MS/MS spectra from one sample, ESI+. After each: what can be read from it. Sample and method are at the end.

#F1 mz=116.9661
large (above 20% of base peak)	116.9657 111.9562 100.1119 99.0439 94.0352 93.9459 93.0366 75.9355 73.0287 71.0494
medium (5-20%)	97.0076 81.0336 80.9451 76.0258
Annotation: Precursor loses 2 H2O to 80.9451. RT 1.7 min.

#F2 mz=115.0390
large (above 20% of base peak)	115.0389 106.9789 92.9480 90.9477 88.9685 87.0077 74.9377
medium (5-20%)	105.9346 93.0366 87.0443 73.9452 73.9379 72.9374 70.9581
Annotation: Ion C5H7O3+, likely [M+H]+ of C5H6O3; structure open. Much of the strong signal is not assigned to this ion. RT 2.4 min.

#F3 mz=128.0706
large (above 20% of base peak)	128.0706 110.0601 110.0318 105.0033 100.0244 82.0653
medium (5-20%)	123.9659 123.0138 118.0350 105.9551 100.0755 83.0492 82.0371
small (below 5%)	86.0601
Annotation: The ion is C6H10NO2+. RT 1.9 min.

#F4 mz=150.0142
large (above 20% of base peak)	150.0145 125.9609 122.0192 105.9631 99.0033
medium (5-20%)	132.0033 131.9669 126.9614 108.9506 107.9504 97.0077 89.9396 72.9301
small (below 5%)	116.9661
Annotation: Reads as inorganic or metal-containing ion. RT 2.1 min.

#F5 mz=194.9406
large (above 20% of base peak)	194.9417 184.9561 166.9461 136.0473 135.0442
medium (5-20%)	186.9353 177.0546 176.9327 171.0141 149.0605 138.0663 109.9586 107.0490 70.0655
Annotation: Precursor loses CO to 166.9461. RT 2.1 min.

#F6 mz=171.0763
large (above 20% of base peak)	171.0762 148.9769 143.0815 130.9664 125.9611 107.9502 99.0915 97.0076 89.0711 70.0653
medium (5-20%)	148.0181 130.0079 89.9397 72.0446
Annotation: Ion formula probably C7H11N2O3+. RT 2.1 min.

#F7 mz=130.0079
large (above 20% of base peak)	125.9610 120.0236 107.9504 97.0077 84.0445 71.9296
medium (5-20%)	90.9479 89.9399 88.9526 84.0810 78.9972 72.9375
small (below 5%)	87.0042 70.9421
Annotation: Unassigned. RT 2.3 min.

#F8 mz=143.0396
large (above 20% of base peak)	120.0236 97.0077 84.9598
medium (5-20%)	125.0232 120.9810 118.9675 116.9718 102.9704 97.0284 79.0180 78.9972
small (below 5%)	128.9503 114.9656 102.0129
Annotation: No annotation. RT 2.3 min.

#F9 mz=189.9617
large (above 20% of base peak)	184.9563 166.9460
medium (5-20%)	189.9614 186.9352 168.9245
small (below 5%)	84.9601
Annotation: Reads as inorganic or metal-containing ion. RT 2.3 min.

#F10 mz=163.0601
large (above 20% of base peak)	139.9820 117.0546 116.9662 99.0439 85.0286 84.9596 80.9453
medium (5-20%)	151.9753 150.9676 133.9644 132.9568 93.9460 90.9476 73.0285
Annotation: The ion is C6H11O5+. Much of the strong signal is not assigned to this ion. RT 1.8 min.

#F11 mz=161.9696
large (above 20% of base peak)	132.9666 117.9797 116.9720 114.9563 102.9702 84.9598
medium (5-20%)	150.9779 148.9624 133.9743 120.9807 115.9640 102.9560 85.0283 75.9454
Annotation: Reads as inorganic or metal-containing ion. RT 2.4 min.

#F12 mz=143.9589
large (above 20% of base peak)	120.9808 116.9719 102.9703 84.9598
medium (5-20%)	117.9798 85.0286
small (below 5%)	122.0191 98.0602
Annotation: Reads as inorganic or metal-containing ion. A better scan would help confirm this. RT 2.1 min.

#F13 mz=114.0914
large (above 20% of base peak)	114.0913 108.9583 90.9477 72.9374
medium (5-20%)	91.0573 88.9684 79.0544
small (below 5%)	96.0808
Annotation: Ion formula probably C6H12NO+. Much of the strong signal is not assigned to this ion. RT 1.8 min.

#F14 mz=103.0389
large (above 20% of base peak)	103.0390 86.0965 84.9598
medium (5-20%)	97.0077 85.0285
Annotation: Precursor loses H2O to 85.0285. RT 1.8 min.

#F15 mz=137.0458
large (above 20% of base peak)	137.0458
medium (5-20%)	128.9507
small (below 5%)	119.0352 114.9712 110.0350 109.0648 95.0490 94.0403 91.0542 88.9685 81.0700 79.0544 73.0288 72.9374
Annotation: The ion is C5H5N4O+. RT 1.9 min.

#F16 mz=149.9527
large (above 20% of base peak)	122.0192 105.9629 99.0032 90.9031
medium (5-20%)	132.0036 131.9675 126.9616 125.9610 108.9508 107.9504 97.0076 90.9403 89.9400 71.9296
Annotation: Reads as inorganic or metal-containing ion. RT 1.7 min.

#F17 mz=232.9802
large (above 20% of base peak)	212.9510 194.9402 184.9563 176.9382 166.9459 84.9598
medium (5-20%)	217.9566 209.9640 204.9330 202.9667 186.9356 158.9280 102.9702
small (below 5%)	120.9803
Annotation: Reads as inorganic or metal-containing ion. RT 1.9 min.

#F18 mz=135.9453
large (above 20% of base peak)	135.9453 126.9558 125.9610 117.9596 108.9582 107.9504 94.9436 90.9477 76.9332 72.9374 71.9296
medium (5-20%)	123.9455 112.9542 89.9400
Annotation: Reads as inorganic or metal-containing ion. RT 2.3 min.

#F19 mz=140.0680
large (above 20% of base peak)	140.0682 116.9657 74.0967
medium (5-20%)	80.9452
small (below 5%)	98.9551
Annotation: Reads as inorganic or metal-containing ion. RT 2.1 min.

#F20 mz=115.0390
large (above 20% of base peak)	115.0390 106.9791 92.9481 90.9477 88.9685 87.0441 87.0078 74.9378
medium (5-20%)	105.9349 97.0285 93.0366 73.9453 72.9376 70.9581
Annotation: Ion C5H7O3+, likely [M+H]+ of C5H6O3; structure open. Much of the strong signal is not assigned to this ion. RT 1.9 min.

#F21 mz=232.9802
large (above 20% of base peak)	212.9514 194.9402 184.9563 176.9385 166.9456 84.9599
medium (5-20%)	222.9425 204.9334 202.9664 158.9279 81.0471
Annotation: Reads as inorganic or metal-containing ion. RT 2.3 min.

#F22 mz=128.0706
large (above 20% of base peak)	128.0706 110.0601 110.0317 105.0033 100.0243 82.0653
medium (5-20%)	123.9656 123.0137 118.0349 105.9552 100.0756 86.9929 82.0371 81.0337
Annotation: The ion is C6H10NO2+. RT 2.3 min.

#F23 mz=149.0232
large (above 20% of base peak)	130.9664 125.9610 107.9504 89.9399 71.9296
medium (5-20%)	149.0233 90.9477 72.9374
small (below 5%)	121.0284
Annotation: Reads as inorganic or metal-containing ion. RT 1.8 min.

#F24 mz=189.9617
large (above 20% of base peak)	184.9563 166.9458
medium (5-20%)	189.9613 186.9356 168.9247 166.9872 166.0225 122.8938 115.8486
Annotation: Reads as inorganic or metal-containing ion. RT 1.9 min.

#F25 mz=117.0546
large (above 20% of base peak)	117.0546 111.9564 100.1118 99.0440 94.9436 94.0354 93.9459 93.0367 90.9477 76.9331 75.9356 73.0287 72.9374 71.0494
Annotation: Ion C5H9O3+, likely [M+H]+ of C5H8O3; structure open. RT 1.7 min.

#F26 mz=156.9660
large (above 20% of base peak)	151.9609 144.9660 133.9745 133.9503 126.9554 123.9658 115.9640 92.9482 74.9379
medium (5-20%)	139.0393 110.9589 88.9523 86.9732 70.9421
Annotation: Reads as inorganic or metal-containing ion. RT 2.0 min.

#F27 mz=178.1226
large (above 20% of base peak)	178.1225 [C11H16NO+ precursor] 119.0492 [C8H7O+ (loss of C3H9N)] 91.0542 [C7H7+ (loss of C4H9NO)]
medium (5-20%)	173.0221 172.9422 153.9563 147.9628 146.9611 129.9532 90.9477 88.0219
small (below 5%)	160.0752 113.9637 71.0540
Annotation: Ion formula probably C11H16NO+. The call may need more than this one scan. RT 2.3 min.

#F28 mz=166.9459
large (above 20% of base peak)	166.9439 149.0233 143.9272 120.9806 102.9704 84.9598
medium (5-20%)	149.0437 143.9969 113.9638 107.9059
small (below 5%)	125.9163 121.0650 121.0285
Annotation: Reads as inorganic or metal-containing ion. RT 1.7 min.

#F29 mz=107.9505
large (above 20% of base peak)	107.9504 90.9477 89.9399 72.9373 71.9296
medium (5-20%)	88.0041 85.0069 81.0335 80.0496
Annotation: Reads as inorganic or metal-containing ion. RT 2.3 min.

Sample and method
Mass spectrometer: Q Exactive
This injection: method: Q Exactive, Scherzo column; run type: blank
Dataset: Fungal symbiont annotation validation
Repository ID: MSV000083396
